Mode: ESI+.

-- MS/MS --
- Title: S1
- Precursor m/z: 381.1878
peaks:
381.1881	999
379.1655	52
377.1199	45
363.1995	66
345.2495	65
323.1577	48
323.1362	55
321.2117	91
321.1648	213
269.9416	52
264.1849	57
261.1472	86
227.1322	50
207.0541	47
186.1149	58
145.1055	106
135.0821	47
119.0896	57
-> Best ion formula, uncertain: C18H30NaO7+. It comes off at 4.8 min.

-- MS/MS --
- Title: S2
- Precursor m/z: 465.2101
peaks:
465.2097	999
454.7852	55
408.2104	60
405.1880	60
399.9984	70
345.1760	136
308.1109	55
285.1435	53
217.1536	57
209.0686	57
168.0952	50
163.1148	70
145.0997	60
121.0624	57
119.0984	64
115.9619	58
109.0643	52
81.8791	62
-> Best ion formula, uncertain: C22H34NaO9+. This scan alone may not settle the call. It comes off at 4.8 min.

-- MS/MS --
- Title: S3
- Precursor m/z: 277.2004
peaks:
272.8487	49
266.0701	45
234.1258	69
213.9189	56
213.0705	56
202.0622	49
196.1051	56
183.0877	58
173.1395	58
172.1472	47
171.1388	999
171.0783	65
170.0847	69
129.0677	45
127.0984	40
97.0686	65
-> Best ion formula, uncertain: C14H29O5+. This scan alone may not settle the call. It comes off at 4.8 min.

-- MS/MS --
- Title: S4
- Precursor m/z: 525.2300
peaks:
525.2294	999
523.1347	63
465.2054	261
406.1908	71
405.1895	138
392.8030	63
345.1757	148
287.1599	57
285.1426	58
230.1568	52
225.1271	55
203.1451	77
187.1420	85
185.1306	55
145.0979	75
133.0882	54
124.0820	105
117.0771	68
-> Best ion formula, uncertain: C24H38NaO11+. This scan alone may not settle the call. It comes off at 4.8 min.

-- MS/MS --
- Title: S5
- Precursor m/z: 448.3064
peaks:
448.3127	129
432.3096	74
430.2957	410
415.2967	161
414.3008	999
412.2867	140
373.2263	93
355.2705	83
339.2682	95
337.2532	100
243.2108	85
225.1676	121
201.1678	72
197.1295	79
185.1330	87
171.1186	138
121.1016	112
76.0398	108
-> Best ion formula, uncertain: C26H42NO5+. It comes off at 4.8 min.

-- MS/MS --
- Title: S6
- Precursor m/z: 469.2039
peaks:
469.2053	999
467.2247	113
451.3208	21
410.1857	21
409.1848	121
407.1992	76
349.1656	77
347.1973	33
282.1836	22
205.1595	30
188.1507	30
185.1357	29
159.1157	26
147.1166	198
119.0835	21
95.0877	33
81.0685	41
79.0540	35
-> Best ion formula, uncertain: C21H34NaO10+. This scan alone may not settle the call. It comes off at 4.9 min.

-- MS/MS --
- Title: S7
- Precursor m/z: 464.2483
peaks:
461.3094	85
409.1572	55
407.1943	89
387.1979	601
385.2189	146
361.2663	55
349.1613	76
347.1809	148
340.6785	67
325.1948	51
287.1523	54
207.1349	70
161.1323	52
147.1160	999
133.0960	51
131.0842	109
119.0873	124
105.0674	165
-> Best ion formula, uncertain: C21H38NO10+. It comes off at 4.9 min.
Fragment ions: 387.1979: C19H31O8+ (loss of C2H7NO2); 385.2189: C20H33O7+ (loss of CH5NO3); 349.1613: C19H25O6+; 161.1323: C12H17+; 147.1160: C11H15+; 131.0842: C10H11+

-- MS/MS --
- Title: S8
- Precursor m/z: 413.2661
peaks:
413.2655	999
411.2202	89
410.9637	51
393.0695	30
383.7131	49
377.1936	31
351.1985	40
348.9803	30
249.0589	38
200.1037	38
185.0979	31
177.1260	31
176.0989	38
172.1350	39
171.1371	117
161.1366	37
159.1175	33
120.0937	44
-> Best ion formula, uncertain: C24H38NaO4+. This scan alone may not settle the call. It comes off at 4.9 min.

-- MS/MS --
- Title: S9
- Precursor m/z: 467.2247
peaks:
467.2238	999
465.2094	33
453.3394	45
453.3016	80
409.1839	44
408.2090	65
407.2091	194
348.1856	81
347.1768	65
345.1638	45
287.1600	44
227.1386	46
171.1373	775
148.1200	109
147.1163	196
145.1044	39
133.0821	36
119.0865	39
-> Best ion formula, uncertain: C22H36NaO9+. This scan alone may not settle the call. It comes off at 4.9 min.
Fragment ions: 467.2238: C22H36NaO9+ (precursor); 287.1600: C16H24NaO3+; 227.1386: C14H20NaO+; 171.1373: C10H19O2+; 147.1163: C11H15+

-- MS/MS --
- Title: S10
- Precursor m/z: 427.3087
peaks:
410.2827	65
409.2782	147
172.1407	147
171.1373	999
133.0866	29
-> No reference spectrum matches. Tentative formulas, best first: C22H43N4O2S+, score 0.28. It comes off at 4.9 min.

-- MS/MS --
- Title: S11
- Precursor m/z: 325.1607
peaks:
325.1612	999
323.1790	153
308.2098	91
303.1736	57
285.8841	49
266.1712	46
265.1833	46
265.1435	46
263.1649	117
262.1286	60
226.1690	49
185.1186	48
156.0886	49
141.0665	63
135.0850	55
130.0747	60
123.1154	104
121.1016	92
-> Best ion formula, uncertain: C15H26NaO6+. This scan alone may not settle the call. It comes off at 4.9 min.

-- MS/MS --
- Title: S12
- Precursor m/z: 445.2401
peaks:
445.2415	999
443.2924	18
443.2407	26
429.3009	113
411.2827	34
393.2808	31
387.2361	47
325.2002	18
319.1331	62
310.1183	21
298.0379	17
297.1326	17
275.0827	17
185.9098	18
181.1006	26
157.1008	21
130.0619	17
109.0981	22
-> Ion formula C20H38NaO9+; adduct and structure open. This scan alone may not settle the call. It comes off at 4.9 min.

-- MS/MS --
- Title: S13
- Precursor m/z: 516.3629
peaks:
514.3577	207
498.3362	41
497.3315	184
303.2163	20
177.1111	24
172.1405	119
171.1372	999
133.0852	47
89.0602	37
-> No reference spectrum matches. Tentative formulas, best first: C26H50N3O7+, score 0.17. It comes off at 4.9 min.

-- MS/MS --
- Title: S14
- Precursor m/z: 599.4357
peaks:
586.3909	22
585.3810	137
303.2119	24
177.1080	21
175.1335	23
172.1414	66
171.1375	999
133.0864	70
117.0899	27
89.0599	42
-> Tentatively PPG (10), CC(O)COC(C)COC(C)COC(C)COC(C)COC(C)COC(C)COC(C)COC(C)COC(C)CO or a related isomer (C30H62O11, [M+H]+). This scan alone may not settle the call. It comes off at 5.0 min.
Fragment ions: 171.1375: C10H19O2+; 89.0599: C4H9O2+
Ranked candidates for C30H62O11 [M+H]+: PPG (10), CC(O)COC(C)COC(C)COC(C)COC(C)COC(C)COC(C)COC(C)COC(C)COC(C)CO 46%; CC(O)COC(C)COC(C)COC(C)COC(C)COCC(C)OCC(C)OCC(C)OCC(C)OCC(C)O 16%; none of these 38%

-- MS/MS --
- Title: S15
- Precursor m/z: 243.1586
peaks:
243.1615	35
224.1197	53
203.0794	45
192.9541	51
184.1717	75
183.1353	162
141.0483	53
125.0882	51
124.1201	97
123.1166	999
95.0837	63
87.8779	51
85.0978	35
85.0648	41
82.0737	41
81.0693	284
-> Ion C13H23O4+, likely [M+H]+ of C13H22O4; structure open. This scan alone may not settle the call. It comes off at 5.0 min.
Fragment ions: 123.1166: C9H15+; 85.0648: C5H9O+; 81.0693: C6H9+

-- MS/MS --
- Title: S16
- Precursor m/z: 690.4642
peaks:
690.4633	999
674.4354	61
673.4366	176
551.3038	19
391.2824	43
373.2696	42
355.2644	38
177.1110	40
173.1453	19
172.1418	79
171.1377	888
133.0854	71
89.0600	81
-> [M+NH4]+ of C32H64O14, probably CCCCCCCC(=O)OCCOCCOCCOCCOCCOCCOCCOCCOCCOCCOCCOCCO. Class: Fatty Acyls. It comes off at 5.0 min.
Fragment ions: 690.4633: C32H68NO14+ (precursor); 673.4366: C32H65O14+ (loss of NH3); 177.1110: C8H17O4+ (piece *CCOCCOCCOCCO); 171.1377: C10H19O2+ (piece *CCOC(=O)CCCCCCC); 133.0854: C6H13O3+ (piece *CCOCCOCCO); 89.0600: C4H9O2+ (piece *CCOCCO)
Ranked candidates for C32H64O14 [M+NH4]+: CCCCCCCC(=O)OCCOCCOCCOCCOCCOCCOCCOCCOCCOCCOCCOCCO 77%; none of these 23%

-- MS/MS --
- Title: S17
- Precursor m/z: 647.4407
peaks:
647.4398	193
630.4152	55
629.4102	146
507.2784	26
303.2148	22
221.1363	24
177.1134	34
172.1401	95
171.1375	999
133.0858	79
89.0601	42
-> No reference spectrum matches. No confident formula. Low-mass fragments fit 171.1375 C10H19O2+, 133.0858 C6H13O3+. It comes off at 5.0 min.

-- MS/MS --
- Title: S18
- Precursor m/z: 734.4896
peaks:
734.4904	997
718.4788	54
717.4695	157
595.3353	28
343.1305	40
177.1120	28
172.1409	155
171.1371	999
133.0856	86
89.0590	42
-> [M+NH4]+ of C34H68O15, probably CCCCCCCC(=O)OCCOCCOCCOCCOCCOCCOCCOCCOCCOCCOCCOCCOCCO. Class: Fatty Acyls. It comes off at 5.0 min.
Fragment ions: 734.4904: C34H72NO15+ (precursor); 171.1371: C10H19O2+ (piece *CCOC(=O)CCCCCCC); 133.0856: C6H13O3+ (piece *CCOCCOCCO); 89.0590: C4H9O2+ (piece *CCOCCO)
Ranked candidates for C34H68O15 [M+NH4]+: CCCCCCCC(=O)OCCOCCOCCOCCOCCOCCOCCOCCOCCOCCOCCOCCOCCO 72%; CCCCC(CC)C(=O)OCCOCCOCCOCCOCCOCCOCCOCCOCCOCCOCCOCCOCCO 4%; none of these 24%

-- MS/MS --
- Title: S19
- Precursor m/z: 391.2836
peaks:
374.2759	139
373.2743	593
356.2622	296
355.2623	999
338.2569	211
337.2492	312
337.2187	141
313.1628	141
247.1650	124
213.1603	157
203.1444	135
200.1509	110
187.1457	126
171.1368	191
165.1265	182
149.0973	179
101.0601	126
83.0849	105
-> Ion C24H39O4+, likely [M+H]+ of C24H38O4; structure open. It comes off at 5.0 min.

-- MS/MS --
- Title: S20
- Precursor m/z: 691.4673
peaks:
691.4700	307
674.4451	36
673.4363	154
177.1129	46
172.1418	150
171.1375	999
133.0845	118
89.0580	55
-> [M+NH4]+ of C32H64O14; best candidate, uncertain: CCCCCCCC(=O)OCCOCCOCCOCCOCCOCCOCCOCCOCCOCCOCCOCCO. What was isolated is the M+1 isotope of that ion. It comes off at 5.0 min.

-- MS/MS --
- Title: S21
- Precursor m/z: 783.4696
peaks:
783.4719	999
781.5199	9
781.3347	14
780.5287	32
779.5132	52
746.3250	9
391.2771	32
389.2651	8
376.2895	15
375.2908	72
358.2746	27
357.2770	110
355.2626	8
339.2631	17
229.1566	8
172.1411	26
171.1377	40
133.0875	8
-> Best ion formula, uncertain: C36H72NaO16+. This scan alone may not settle the call. It comes off at 5.0 min.

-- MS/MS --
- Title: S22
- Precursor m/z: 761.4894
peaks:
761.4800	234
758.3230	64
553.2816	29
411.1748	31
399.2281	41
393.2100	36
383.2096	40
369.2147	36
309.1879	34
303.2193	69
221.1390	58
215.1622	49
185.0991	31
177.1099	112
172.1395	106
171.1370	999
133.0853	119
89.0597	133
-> Best ion formula, uncertain: C36H73O16+. This scan alone may not settle the call. It comes off at 5.0 min.
Fragment ions: 761.4800: C36H73O16+ (precursor); 215.1622: C12H23O3+; 171.1370: C10H19O2+; 133.0853: C6H13O3+; 89.0597: C4H9O2+
Ranked candidates for C36H72O16 [M+H]+: CCCCC(CC)C(=O)OCCOCCOCCOCCOCCOCCOCCOCCOCCOCCOCCOCCOCCOCCO 11%; CCCCCCCC(=O)OCCOCCOCCOCCOCCOCCOCCOCCOCCOCCOCCOCCOCCOCCO 5%; none of these 84%

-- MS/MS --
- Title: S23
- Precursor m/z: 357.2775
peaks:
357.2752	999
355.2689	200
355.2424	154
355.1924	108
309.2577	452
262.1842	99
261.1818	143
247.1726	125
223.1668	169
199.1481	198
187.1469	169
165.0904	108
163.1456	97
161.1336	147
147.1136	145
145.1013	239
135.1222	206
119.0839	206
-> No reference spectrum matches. No confident formula. Low-mass fragments fit 145.1013 C11H13+. It comes off at 5.0 min.

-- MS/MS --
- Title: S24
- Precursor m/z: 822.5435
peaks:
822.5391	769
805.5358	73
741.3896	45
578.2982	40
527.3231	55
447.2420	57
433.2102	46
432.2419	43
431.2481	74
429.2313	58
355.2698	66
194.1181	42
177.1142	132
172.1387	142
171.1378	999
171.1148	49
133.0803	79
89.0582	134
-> [M+NH4]+ of C38H76O17; best candidate, uncertain: CCCCCCCC(=O)OCCOCCOCCOCCOCCOCCOCCOCCOCCOCCOCCOCCOCCOCCOCCO. Class: Fatty Acyls. This scan alone may not settle the call. It comes off at 5.1 min.
Fragment ions: 822.5391: C38H80NO17+ (precursor); 578.2982: C23H48NO15+; 447.2420: C18H39O12+; 432.2419: C17H38NO11+; 431.2481: C18H39O11+; 429.2313: C18H37O11+; 177.1142: C11H15NO+•; 171.1378: C10H19O2+
Ranked candidates for C38H76O17 [M+NH4]+: CCCCCCCC(=O)OCCOCCOCCOCCOCCOCCOCCOCCOCCOCCOCCOCCOCCOCCOCCO 61%; CCCCC(CC)C(=O)OCCOCCOCCOCCOCCOCCOCCOCCOCCOCCOCCOCCOCCOCCOCCO 3%; none of these 36%

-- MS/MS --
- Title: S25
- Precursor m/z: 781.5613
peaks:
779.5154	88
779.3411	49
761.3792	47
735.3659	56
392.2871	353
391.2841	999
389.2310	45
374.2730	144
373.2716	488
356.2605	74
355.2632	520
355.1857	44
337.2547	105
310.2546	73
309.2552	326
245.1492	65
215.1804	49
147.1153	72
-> Ion formula C48H77O8+; adduct and structure open. This scan alone may not settle the call. It comes off at 5.1 min.
Fragment ions: 391.2841: C24H39O4+; 389.2310: C23H33O5+; 373.2716: C24H37O3+; 355.2632: C24H35O2+; 309.2552: C23H33+; 147.1153: C11H15+

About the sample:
Species: Homo sapiens
MS platform: maXis
Study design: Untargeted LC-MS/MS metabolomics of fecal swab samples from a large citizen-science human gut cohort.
Material: feces
Clinical group: unhealthy (not otherwise specified)
Extract: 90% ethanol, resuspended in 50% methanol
Project: AmericanGut3K dataset
Tags: Fecal
